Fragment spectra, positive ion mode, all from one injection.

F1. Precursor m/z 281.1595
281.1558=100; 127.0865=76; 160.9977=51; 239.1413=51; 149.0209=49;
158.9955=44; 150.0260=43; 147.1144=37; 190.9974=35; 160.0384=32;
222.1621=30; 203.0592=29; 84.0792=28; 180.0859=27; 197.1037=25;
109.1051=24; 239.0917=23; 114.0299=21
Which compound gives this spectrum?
Unassigned. Elutes at 171 s.

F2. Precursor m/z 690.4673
690.4693=100 C36H69NO9P+ precursor; 184.0722=17 C5H15NO4P+; 630.3527=5; 591.4660=3 C36H63O6+ (H6NO3P lost); 100.1139=2;
630.3164=2; 507.3601=2; 527.2466=2; 630.4066=1; 631.3475=1;
630.2547=1; 496.3346=1
Identity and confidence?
Ion formula probably C36H69NO9P+. Estimated probability 0.59. Elutes at 167 s.

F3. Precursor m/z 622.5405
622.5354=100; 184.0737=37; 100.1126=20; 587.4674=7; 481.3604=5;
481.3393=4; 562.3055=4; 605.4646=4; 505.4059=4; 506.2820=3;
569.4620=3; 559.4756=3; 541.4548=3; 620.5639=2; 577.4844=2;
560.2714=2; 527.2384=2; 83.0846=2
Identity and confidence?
Candidate ion formulas, none certain: C38H72NO5+ (37% of fragment height). Low-mass fragments fit 100.1126 C6H14N+. Elutes at 161 s.

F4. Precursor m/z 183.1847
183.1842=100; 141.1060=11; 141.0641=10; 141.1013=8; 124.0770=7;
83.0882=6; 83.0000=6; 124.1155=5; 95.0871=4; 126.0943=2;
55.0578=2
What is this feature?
Ion formula probably C11H23N2+. This scan alone may not settle the call. Elutes at 170 s.

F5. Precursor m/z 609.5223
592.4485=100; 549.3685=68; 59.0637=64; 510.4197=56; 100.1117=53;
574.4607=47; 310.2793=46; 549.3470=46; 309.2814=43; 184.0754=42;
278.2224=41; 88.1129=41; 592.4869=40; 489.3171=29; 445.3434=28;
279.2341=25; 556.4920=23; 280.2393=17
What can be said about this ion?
Low-mass fragments fit 100.1117 C6H14N+, 88.1129 C5H14N+. Elutes at 175 s.

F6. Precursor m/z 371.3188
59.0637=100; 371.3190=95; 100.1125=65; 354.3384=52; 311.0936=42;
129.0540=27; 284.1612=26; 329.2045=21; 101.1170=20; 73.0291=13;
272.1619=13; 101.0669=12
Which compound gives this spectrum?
Low-mass fragments fit 100.1125 C6H14N+, 73.0291 C3H5O2+. Elutes at 155 s.

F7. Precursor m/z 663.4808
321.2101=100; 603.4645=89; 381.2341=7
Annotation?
Ion formula probably C37H68NaO8+. This ion alone may not settle the call. Elutes at 146 s.

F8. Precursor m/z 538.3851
538.3898=100 C27H57NO7P+ precursor; 184.0732=29 C5H15NO4P+; 520.3730=10 C27H55NO6P+ (H2O lost); 521.4174=8; 503.4120=3;
223.1680=3 C14H23O2+; 503.4301=2; 467.3865=2 C25H56O5P+ (C2HNO2 lost); 104.1045=2; 279.2357=2;
497.2782=1; 100.1137=1; 86.0971=1 C5H12N+; 391.3531=1
What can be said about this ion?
A weak lead: LPC 19:0, C27H56NO7P, [M+H]+. Estimated probability 0.68. Elutes at 159 s.

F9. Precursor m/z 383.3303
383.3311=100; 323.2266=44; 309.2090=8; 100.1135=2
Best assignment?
Ion formula probably C27H43O+. The call may need more than this one scan. Elutes at 184 s.

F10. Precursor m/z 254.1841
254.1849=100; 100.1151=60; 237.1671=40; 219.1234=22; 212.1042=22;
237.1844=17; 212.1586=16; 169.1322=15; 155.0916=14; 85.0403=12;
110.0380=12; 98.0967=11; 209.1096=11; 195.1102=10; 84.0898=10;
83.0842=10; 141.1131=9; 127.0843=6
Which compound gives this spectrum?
Losses from the precursor: C3H9N to 195.1102. Low-mass fragments fit 98.0967 C6H12N+. Elutes at 174 s.

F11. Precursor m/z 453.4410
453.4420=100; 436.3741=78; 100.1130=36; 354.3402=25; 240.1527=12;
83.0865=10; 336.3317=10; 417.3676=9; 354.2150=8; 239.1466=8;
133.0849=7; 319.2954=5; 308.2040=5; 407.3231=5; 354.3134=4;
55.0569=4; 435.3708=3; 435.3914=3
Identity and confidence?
Low-mass fragments fit 100.1130 C6H14N+, 83.0865 C6H11+. Elutes at 158 s.

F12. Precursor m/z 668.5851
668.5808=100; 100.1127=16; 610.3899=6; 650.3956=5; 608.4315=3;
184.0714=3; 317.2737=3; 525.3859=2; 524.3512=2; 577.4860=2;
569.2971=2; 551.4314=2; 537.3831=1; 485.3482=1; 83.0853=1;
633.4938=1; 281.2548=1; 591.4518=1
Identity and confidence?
Low-mass fragments fit 100.1127 C6H14N+, 83.0853 C6H11+. Elutes at 139 s.

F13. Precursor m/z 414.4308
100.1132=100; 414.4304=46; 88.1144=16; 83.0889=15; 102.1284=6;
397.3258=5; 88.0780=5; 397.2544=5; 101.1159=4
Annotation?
Candidate ion formulas, none certain: C26H56NO2+ (29% of fragment height). Low-mass fragments fit 102.1284 C6H16N+, 100.1132 C6H14N+. Elutes at 156 s.

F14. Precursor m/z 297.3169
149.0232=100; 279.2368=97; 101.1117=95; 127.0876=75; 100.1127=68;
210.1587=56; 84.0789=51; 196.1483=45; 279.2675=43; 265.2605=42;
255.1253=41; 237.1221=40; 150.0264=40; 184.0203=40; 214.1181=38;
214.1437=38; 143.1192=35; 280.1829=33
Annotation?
No annotation. Elutes at 155 s.

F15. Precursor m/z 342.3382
324.3244=100 C21H42NO+ (H2O lost); 325.3112=56 C21H41O2+ (NH3 lost); 100.1123=16 C6H14N+; 240.9884=16; 301.0779=12;
88.1151=10; 282.2787=10 C18H36NO+ (C3H8O lost); 289.2910=9 C21H37+ (2 H2O + NH3 lost); 141.1150=8; 307.2890=6;
325.1988=4; 173.1362=4; 307.2675=4; 307.3046=4; 170.1567=4;
301.0596=4; 293.2619=4; 283.1295=4
Identity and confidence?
Ion formula probably C21H44NO2+. Estimated probability 0.54. Elutes at 163 s.
Possible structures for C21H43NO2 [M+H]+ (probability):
  3-hydroxyhexadecanoyl amylamine, CCCCCCCCCCCCCC(O)CC(=O)NCCCCC 21%
  other 79%

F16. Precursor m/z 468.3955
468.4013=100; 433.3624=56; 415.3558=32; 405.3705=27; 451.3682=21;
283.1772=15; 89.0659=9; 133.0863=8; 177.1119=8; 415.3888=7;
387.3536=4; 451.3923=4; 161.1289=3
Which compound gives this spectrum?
Candidate ion formulas, none certain: C28H55NO2P+ (51% of fragment height). Losses from the precursor: NH3 to 451.3682. Elutes at 179 s.

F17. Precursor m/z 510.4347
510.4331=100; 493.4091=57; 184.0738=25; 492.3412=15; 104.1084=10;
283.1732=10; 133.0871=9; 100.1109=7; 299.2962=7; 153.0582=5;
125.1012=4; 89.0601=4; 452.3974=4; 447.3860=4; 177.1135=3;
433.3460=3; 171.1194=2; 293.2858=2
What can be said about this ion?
Losses from the precursor: NH3 to 493.4091. Low-mass fragments fit 100.1109 C6H14N+, 89.0601 C4H9O2+. Elutes at 180 s.

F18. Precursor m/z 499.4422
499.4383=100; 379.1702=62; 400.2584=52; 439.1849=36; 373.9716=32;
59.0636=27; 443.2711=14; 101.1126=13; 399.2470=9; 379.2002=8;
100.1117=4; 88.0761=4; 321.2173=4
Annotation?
Low-mass fragments fit 100.1117 C6H14N+, 88.0761 C4H10NO+. Elutes at 150 s.

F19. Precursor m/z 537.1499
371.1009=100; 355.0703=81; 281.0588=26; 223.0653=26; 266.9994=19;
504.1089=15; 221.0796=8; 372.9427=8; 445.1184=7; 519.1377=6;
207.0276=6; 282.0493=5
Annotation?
Reads as siloxane background ion. Estimated probability 0.95. Elutes at 177 s.

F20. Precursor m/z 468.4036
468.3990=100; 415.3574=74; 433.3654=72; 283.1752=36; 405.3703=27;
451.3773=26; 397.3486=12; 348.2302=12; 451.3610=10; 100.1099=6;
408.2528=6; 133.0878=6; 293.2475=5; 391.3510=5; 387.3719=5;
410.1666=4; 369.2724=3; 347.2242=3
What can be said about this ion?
Losses from the precursor: NH3 to 451.3773, H2O + NH3 to 433.3654. Elutes at 158 s.

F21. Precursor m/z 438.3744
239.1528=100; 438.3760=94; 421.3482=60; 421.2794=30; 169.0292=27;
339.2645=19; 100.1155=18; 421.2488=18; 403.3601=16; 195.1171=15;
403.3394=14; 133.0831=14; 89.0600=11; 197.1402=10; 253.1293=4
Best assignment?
Ion formula probably C23H52NO6+. Elutes at 174 s.

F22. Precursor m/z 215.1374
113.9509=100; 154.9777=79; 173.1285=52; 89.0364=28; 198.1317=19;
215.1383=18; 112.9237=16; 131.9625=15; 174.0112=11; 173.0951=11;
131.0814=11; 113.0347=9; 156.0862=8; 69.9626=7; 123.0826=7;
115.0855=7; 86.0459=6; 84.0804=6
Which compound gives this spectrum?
Low-mass fragments fit 115.0855 C5H11N2O+, 84.0804 C5H10N+. Elutes at 173 s.

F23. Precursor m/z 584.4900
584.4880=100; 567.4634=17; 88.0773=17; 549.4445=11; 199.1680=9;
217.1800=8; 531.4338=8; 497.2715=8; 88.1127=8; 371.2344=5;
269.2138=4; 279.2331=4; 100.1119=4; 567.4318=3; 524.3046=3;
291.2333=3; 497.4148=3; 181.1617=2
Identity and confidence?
Losses from the precursor: NH3 to 567.4634. Low-mass fragments fit 100.1119 C6H14N+, 88.1127 C5H14N+. Elutes at 161 s.

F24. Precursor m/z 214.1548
214.1546=100 C10H20N3O2+ precursor; 197.1280=99 C10H17N2O2+ (NH3 lost); 127.0873=43 C6H11N2O+ (C4H9NO lost); 155.0814=33 C7H11N2O2+ (C3H9N lost); 113.0349=22 C4H5N2O2+;
172.9920=12; 131.0864=12; 85.0399=9 C3H5N2O+; 186.1560=7; 172.0859=7;
113.0294=7; 84.0775=6; 127.0383=6; 197.1545=5; 77.0382=5 C6H5+;
172.9787=5; 158.0244=5; 154.9716=5
What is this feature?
Ion formula probably C10H20N3O2+. Estimated probability 0.74. Elutes at 171 s.

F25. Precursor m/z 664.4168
184.0719=100 C9H12O4+•; 554.2454=7; 647.4728=6
Annotation?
Ion formula probably C33H63NO10P+. Estimated probability 0.59. Elutes at 162 s.

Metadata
Sample metadata: method: reversed-phase LC-MS, positive mode, QTOF; run type: pooled QC
Project: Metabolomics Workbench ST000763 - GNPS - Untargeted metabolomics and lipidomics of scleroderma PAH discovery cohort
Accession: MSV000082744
